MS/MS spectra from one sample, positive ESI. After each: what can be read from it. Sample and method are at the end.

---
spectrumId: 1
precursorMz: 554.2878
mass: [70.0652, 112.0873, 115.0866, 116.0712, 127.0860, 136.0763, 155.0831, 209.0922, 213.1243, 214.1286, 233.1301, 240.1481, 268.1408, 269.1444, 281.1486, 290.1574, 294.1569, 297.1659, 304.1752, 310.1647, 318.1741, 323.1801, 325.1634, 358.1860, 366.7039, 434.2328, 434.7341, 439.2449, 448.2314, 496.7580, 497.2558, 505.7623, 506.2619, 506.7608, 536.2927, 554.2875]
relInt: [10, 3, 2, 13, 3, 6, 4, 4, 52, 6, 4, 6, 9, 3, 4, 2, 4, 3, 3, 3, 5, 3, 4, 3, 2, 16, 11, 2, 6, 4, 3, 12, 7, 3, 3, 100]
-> Fragments with one fitting formula: 116.0712 C5H10NO2+, 70.0652 C4H8N+. Commonly read as 70.0652 (proline immonium), though other structures fit. No confident formula. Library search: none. Eluted at 173 s.

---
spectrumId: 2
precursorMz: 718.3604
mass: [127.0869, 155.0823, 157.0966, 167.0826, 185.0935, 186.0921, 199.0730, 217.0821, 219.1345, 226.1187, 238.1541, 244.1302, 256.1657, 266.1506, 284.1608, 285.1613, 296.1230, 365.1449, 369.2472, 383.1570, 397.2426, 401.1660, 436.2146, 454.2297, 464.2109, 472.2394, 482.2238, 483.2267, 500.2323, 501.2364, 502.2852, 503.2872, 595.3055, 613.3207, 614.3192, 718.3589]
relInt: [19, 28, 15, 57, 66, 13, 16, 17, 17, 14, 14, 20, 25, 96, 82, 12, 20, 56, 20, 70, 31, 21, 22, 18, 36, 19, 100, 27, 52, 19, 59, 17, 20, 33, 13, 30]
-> Ion C30H52N7O13+, likely [M+H]+ of C30H51N7O13; structure open. Eluted at 171 s.
Peaks: m/z 127.0869 C6H11N2O+; m/z 155.0823 C7H11N2O2+; m/z 167.0826 C8H11N2O2+; m/z 185.0935 C8H13N2O3+; m/z 186.0921 C12H12NO+; m/z 226.1187 C10H16N3O3+; m/z 256.1657 C12H22N3O3+; m/z 266.1506 C13H20N3O3+; m/z 613.3207 C27H45N6O10+; m/z 614.3192 C26H44N7O10+; m/z 718.3589 C30H52N7O13+ precursor

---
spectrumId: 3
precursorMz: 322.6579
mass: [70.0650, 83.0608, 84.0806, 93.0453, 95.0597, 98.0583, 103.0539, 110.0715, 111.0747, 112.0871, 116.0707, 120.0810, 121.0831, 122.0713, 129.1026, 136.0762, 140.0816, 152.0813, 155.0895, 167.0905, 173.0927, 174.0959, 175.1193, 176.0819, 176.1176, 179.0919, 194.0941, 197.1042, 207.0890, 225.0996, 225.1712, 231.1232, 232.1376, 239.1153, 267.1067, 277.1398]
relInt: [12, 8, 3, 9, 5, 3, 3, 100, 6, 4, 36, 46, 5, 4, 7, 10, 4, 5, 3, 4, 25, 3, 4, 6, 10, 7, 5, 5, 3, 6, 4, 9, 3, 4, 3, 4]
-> Fragments with one fitting formula: 116.0707 C5H10NO2+, 83.0608 C4H7N2+, 70.0650 C4H8N+. No confident formula. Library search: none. Eluted at 160 s.

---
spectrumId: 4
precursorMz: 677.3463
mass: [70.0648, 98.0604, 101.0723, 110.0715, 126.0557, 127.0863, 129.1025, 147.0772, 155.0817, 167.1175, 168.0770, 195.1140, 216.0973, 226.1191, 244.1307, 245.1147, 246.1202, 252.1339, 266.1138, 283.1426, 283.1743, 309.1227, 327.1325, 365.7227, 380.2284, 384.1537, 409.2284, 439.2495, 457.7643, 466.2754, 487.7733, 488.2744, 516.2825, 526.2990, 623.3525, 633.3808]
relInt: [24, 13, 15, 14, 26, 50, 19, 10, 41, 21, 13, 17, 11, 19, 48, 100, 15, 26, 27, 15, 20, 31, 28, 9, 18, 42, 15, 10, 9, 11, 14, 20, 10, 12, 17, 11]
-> Fragments with one fitting formula: 101.0723 C4H9N2O+, 70.0648 C4H8N+. Commonly read as 70.0648 (proline immonium), though other structures fit. No confident formula. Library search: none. Eluted at 167 s.

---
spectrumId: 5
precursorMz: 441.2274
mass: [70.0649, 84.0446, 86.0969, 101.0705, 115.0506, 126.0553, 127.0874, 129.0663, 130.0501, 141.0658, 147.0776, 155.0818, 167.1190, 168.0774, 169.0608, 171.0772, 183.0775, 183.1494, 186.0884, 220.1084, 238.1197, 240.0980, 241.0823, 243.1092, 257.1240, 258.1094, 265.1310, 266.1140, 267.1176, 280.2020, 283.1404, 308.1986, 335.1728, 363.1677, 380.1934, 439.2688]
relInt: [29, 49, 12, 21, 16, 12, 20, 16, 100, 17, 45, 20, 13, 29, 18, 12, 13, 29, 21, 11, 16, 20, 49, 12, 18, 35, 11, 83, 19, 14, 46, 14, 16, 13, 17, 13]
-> Fragments with one fitting formula: 101.0705 C4H9N2O+, 86.0969 C5H12N+, 70.0649 C4H8N+. Commonly read as 70.0649 (proline immonium), though other structures fit. No confident formula. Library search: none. Eluted at 163 s.

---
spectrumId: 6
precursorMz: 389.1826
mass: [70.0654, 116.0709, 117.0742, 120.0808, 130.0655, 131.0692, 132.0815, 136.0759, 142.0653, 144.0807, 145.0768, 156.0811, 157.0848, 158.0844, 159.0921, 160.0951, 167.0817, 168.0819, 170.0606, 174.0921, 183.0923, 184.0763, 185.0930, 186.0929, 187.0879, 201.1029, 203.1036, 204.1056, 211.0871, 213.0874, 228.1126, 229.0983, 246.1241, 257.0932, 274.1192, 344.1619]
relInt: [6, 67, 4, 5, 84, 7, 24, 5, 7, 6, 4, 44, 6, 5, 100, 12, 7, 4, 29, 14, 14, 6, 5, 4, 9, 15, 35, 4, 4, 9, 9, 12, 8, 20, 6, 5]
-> Likely NC(Cc1c[nH]c2ccccc12)C(=O)NC(CO)C(=O)N1CCCC1C(=O)O or a close isomer (C19H24N4O5, [M+H]+). Likely class: Carboxylic acids and derivatives. Eluted at 172 s.
Peaks: m/z 70.0654 C4H8N+; m/z 116.0709 C5H10NO2+; m/z 120.0808 C8H10N+; m/z 130.0655 C9H8N+; m/z 132.0815 C9H10N+; m/z 136.0759 C8H10NO+; m/z 142.0653 C10H8N+; m/z 144.0807 C10H10N+; m/z 145.0768 C9H9N2+; m/z 156.0811 C11H10N+; m/z 159.0921 C10H11N2+; m/z 167.0817 C8H11N2O2+; m/z 170.0606 C11H8NO+; m/z 174.0921 C11H12NO+; m/z 183.0923 C12H11N2+; m/z 184.0763 C12H10NO+; m/z 185.0930 C8H13N2O3+; m/z 186.0929 C12H12NO+; m/z 187.0879 C11H11N2O+; m/z 201.1029 C12H13N2O+; m/z 203.1036 C8H15N2O4+; m/z 213.0874 C9H13N2O4+; m/z 228.1126 C13H14N3O+; m/z 229.0983 C13H13N2O2+; m/z 246.1241 C13H16N3O2+; m/z 257.0932 C14H13N2O3+; m/z 274.1192 C14H16N3O3+; m/z 344.1619 C18H22N3O4+
Possible structures for C19H24N4O5 [M+H]+ (probability): NC(Cc1c[nH]c2ccccc12)C(=O)NC(CO)C(=O)N1CCCC1C(=O)O (0.78); other (0.22)

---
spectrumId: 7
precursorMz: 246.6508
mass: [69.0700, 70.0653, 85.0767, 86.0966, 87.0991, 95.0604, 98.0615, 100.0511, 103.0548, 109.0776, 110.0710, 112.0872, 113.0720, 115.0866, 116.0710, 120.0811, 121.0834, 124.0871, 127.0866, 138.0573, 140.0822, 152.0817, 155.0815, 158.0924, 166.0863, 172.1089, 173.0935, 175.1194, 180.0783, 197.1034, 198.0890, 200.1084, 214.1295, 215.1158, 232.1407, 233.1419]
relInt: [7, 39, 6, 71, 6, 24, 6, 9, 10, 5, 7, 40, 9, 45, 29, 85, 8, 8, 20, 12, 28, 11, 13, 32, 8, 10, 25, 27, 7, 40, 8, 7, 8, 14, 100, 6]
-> No confident formula. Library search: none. Eluted at 163 s.

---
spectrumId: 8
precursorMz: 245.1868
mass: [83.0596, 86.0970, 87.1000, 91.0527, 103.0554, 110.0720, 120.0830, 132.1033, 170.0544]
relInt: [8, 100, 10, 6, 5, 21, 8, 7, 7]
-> Likely H-Ile-Leu-OH, CCC(C)C(N)C(=O)NC(CC(C)C)C(=O)O or a close isomer (C12H24N2O3, [M+H]+). Likely class: Carboxylic acids and derivatives. Eluted at 171 s.
Peaks: m/z 83.0596 C4H7N2+; m/z 86.0970 C5H12N+; m/z 103.0554 C8H7+; m/z 132.1033 C6H14NO2+
Possible structures for C12H24N2O3 [M+H]+ (probability): Leucylleucine, CC(C)CC(N)C(=O)NC(CC(C)C)C(=O)O (0.30); H-Leu-Ile-OH, CCC(C)C(NC(=O)C(N)CC(C)C)C(=O)O (0.08); H-Ile-Leu-OH, CCC(C)C(N)C(=O)NC(CC(C)C)C(=O)O (0.06); Isoleucylisoleucine, CCC(C)C(N)C(=O)NC(C(=O)O)C(C)CC (0.04); other (0.52)

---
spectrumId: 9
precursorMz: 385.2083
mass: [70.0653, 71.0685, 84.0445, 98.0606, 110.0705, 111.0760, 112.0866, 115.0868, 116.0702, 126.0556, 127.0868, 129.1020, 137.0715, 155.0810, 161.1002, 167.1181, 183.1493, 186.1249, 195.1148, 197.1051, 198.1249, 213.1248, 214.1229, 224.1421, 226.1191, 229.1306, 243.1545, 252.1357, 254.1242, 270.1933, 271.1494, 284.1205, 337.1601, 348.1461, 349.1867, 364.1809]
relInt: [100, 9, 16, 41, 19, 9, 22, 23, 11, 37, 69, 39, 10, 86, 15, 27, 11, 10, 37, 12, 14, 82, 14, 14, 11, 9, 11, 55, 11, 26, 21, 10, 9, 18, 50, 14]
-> Mass differences fit 2 H2O to 349.1867. Fragments with one fitting formula: 116.0702 C5H10NO2+, 115.0868 C5H11N2O+, 70.0653 C4H8N+. Commonly read as 70.0653 (proline immonium), though other structures fit. No confident formula. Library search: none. Eluted at 162 s.

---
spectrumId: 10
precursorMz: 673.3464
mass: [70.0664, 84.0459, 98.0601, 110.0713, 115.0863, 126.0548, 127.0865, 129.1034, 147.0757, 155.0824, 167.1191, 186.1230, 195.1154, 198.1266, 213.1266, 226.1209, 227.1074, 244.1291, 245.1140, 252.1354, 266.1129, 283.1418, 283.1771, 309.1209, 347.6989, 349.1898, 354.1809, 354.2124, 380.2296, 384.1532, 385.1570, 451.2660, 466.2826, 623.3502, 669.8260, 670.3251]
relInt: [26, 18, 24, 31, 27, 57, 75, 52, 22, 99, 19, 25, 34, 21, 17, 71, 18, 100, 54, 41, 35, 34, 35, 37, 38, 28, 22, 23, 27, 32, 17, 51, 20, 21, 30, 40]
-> Fragments with one fitting formula: 147.0757 C5H11N2O3+, 115.0863 C5H11N2O+, 84.0459 C4H6NO+, 70.0664 C4H8N+. Commonly read as 84.0459 (glutamate or glutamine fragment), 70.0664 (proline immonium), though other structures fit. No confident formula. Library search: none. Eluted at 166 s.

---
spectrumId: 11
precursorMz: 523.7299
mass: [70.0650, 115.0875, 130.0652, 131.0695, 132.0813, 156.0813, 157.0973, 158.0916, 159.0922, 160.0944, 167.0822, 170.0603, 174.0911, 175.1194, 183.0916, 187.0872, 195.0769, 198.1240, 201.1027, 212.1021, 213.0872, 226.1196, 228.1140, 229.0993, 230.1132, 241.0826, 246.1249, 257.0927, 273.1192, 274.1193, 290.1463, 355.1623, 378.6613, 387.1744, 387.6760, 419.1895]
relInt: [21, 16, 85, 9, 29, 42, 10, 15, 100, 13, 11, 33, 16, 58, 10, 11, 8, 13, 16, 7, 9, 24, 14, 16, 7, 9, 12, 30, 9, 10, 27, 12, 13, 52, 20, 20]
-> Fragments with one fitting formula: 156.0813 C11H10N+, 132.0813 C9H10N+, 115.0875 C5H11N2O+, 70.0650 C4H8N+. Commonly read as 70.0650 (proline immonium), though other structures fit. No confident formula. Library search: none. Eluted at 163 s.

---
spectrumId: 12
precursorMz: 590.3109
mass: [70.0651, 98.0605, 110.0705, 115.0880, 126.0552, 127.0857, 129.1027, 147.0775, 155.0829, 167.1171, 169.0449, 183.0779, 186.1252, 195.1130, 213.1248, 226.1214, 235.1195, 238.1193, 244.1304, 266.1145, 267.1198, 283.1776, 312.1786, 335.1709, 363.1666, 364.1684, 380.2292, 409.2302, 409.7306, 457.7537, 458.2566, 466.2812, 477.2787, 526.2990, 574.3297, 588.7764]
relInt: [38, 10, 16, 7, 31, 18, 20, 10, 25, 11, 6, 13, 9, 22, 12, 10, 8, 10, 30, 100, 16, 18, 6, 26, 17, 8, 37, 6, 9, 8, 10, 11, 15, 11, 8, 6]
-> Mass differences fit CH2O2 + H2O to 526.2990. Fragments with one fitting formula: 115.0880 C5H11N2O+, 70.0651 C4H8N+. Commonly read as 70.0651 (proline immonium), though other structures fit. No confident formula. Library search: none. Eluted at 169 s.

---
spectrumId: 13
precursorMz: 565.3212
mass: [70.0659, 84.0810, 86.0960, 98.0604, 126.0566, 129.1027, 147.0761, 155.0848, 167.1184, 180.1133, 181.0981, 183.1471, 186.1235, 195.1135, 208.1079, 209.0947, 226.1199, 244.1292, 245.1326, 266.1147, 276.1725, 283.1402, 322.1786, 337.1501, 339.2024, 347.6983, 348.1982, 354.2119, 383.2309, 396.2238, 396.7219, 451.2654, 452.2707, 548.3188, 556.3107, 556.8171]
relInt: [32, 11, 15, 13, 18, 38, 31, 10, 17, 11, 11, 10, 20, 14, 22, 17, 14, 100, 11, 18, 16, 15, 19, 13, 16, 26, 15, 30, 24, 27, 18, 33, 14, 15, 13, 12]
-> Fragments with one fitting formula: 147.0761 C5H11N2O3+, 126.0566 C6H8NO2+, 86.0960 C5H12N+, 84.0810 C5H10N+, 70.0659 C4H8N+. Commonly read as 86.0960 (leucine or isoleucine immonium), 70.0659 (proline immonium), though other structures fit. No confident formula. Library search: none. Eluted at 168 s.

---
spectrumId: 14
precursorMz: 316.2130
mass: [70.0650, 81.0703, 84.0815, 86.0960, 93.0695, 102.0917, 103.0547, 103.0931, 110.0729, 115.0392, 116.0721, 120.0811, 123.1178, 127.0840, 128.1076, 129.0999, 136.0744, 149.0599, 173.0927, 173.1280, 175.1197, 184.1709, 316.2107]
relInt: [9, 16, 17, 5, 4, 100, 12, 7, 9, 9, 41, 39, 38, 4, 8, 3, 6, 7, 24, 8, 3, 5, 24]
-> Ion C16H30NO5+, likely [M+H]+ of C16H29NO5; structure open. A better scan would help confirm this. Eluted at 162 s.
Peaks: m/z 70.0650 C4H8N+; m/z 81.0703 C6H9+; m/z 84.0815 C5H10N+; m/z 86.0960 C5H12N+; m/z 93.0695 C7H9+; m/z 102.0917 C5H12NO+; m/z 103.0547 C8H7+; m/z 115.0392 C5H7O3+; m/z 116.0721 C5H10NO2+; m/z 120.0811 C8H10N+; m/z 123.1178 C9H15+; m/z 128.1076 C7H14NO+; m/z 149.0599 C9H9O2+; m/z 184.1709 C11H22NO+; m/z 316.2107 C16H30NO5+ precursor
Possible structures for C16H29NO5 [M+H]+ (probability): COC(=O)CCC(=O)OCCN1C(C)(C)CC(O)CC1(C)C (0.09); CC1(C)CC(OC(=O)CCCC(=O)O)CC(C)(C)N1CCO (in silico) (0.03); other (0.88)

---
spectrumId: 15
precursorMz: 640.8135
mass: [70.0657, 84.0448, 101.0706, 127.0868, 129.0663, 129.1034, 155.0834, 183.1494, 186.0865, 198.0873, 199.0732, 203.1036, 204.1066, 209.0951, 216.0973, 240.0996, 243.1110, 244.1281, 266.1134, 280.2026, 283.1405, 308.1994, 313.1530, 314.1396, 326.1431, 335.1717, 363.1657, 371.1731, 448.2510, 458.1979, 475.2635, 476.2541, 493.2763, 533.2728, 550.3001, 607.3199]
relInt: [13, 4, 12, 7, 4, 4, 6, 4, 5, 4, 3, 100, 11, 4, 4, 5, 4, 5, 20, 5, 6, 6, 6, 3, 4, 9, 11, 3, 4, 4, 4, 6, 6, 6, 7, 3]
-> Fragments with one fitting formula: 101.0706 C4H9N2O+, 70.0657 C4H8N+. No confident formula. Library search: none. Eluted at 167 s.

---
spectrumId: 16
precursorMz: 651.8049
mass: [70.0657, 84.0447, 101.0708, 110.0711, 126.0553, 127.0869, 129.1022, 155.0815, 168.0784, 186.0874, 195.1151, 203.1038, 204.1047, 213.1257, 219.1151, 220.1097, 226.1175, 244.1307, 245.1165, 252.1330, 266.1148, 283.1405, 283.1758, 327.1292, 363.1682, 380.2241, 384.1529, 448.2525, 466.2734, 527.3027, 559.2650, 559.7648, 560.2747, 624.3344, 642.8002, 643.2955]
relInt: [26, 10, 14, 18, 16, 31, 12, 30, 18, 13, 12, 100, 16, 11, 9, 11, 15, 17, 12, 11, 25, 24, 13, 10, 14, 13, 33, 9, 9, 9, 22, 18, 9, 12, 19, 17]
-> Fragments with one fitting formula: 101.0708 C4H9N2O+, 84.0447 C4H6NO+, 70.0657 C4H8N+. Commonly read as 70.0657 (proline immonium), though other structures fit. No confident formula. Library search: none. Eluted at 168 s.

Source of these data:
Species: Homo sapiens
Acquired on: maXis
Preparation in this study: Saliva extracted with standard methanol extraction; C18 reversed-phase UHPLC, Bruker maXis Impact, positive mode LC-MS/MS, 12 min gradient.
Time: time point 9
Treatment: after tooth brushing
Material: saliva
Extract: methanol
Method: Vials
Dataset: SEED - Saliva Metabolomics
Repository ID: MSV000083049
